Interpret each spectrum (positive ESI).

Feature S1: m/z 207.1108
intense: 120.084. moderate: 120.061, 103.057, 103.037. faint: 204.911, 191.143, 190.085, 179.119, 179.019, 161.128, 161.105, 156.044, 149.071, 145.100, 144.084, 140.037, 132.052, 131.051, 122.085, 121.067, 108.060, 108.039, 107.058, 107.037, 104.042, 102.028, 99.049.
The ion is C11H15N2O2+. This scan alone may not settle the call. Some main peaks are unassigned, so the spectrum may be mixed. Elutes at 1.1 min.

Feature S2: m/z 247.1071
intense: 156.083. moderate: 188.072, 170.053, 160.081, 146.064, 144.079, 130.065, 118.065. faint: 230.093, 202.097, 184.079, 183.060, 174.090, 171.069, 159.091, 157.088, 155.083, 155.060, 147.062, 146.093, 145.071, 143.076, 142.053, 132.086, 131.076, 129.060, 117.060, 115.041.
Neutral losses: C5H7NO3 to 118.065. Likely formula C13H14N2O3 ([M+H]+, ion C13H15N2O3+). Some main peaks are unassigned, so the spectrum may be mixed. Elutes at 1.4 min.

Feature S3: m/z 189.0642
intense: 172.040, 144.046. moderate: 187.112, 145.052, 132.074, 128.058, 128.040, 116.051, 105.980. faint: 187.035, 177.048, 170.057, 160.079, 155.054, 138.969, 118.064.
The ion is C10H9N2O2+. This scan alone may not settle the call. Some main peaks are unassigned, so the spectrum may be mixed. Elutes at 2.5 min.

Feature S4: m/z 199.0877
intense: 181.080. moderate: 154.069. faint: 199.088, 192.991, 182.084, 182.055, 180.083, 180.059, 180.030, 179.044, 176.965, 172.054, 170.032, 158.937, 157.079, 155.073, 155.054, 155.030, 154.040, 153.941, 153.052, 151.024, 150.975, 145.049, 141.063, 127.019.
The ion is C12H11N2O+. This scan alone may not settle the call. Elutes at 2.6 min.

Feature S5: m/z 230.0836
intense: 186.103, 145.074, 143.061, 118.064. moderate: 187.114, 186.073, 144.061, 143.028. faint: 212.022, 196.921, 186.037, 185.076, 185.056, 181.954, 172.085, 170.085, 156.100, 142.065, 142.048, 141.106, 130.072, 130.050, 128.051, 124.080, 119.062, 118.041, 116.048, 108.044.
Low-mass fragments fit 130.050 C5H8NO3+. Elutes at 2.8 min.

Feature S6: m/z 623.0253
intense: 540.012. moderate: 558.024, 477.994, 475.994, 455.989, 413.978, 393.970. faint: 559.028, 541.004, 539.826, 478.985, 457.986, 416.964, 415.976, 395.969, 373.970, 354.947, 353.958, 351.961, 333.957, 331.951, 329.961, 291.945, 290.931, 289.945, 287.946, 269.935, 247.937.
Reads as inorganic or metal-containing ion. This scan alone may not settle the call. Elutes at 2.9 min.

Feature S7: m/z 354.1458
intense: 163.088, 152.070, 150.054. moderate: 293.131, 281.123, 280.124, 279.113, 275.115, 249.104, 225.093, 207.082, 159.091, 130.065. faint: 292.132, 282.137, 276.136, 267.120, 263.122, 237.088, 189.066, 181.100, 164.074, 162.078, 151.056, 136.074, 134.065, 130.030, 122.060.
Neutral losses: C2H5NO2 to 279.113. Low-mass fragments fit 130.065 C9H8N+. Elutes at 2.9 min.

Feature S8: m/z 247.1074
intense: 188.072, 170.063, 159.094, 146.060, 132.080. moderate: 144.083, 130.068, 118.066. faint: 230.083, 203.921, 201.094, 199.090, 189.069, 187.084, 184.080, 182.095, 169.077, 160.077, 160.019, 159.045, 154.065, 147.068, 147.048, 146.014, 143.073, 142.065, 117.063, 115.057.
Neutral losses: C5H7NO3 to 118.066. Tentatively Indolelactic acid, O=C(O)C(O)Cc1c[nH]c2ccccc12 (C11H11NO3, [M+CH3CN+H]+). Another ion of the same compound would help confirm this. Elutes at 3.1 min.

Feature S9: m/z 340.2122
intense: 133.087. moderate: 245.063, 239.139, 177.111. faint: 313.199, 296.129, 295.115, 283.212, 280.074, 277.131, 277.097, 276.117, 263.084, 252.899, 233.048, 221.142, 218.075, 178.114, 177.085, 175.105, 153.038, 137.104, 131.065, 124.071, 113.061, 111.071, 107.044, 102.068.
Ion formula probably C18H30NO5+. Elutes at 3.3 min.

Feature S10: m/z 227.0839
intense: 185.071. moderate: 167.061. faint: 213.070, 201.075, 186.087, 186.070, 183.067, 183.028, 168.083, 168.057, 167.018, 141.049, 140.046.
Tentative formulas, best first: C11H16O3P+, score 0.24. Elutes at 3.5 min.

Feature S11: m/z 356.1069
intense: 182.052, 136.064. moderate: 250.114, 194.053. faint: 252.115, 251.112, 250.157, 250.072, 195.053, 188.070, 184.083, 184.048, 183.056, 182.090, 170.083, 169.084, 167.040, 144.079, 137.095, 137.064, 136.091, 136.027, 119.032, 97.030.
Tentative formulas, best first: C15H19FN3O4S+, score 0.55. The first would be C15H18FN3O4S as [M+H]+. Elutes at 3.7 min.

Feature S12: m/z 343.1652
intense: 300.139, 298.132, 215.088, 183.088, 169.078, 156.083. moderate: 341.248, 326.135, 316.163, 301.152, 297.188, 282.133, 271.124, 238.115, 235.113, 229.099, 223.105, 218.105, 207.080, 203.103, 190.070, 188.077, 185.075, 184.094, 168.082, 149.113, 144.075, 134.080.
Low-mass fragments fit 144.075 C5H10N3O2+, 134.080 C5H12NO3+. Elutes at 3.7 min.

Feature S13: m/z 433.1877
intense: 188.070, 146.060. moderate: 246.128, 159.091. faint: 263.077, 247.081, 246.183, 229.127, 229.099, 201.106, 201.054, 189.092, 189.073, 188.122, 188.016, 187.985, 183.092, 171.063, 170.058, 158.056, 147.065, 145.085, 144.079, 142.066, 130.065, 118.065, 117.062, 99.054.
Low-mass fragments fit 130.065 C9H8N+, 118.065 C8H8N+. Elutes at 3.8 min.

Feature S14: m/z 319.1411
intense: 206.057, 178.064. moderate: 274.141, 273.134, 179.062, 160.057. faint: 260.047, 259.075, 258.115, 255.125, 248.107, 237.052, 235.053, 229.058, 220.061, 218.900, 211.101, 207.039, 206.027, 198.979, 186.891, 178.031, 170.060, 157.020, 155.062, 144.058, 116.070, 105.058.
Neutral losses: CH2O2 to 273.134, CH2O2 + H2O to 255.125. Low-mass fragments fit 116.070 C5H10NO2+. Elutes at 3.8 min.

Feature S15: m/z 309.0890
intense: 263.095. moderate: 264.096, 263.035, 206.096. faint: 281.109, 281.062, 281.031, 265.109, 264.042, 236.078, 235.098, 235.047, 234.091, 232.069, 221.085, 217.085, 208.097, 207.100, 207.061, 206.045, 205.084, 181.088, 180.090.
Ion formula probably C17H13N2O4+. This scan alone may not settle the call. Elutes at 3.8 min.

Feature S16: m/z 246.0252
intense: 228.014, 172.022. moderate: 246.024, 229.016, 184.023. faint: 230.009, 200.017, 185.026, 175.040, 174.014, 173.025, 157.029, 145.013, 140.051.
Neutral losses: H2O to 228.014. Tentative formulas, best first: C8H8NO8+, score 0.87. The first would be C8H7NO8 as [M+H]+. Elutes at 4.0 min.

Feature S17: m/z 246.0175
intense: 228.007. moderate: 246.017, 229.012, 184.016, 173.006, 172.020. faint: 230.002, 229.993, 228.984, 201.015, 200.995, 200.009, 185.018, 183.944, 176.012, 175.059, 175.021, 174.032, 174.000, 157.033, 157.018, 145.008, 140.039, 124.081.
Neutral losses: H2O to 228.007. Tentative formulas, best first: C7H8N3O5S+, score 0.84. The first would be C7H7N3O5S as [M+H]+. Elutes at 4.0 min.

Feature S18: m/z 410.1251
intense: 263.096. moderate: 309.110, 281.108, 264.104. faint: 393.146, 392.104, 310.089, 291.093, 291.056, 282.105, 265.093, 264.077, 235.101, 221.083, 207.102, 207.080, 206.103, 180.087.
Tentative formulas, best first: C19H24NO7S+, score 0.25. Elutes at 4.1 min.

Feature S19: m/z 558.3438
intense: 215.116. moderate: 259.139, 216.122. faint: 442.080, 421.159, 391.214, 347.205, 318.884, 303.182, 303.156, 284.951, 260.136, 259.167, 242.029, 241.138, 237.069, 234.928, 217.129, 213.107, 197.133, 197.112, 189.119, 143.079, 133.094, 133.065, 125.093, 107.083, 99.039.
Ion formula probably C25H52NO12+. This scan alone may not settle the call. Elutes at 4.1 min.

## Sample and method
Source: Actinomycetes
Study: T ISH SEVEN STRAIN MODELLING
Repository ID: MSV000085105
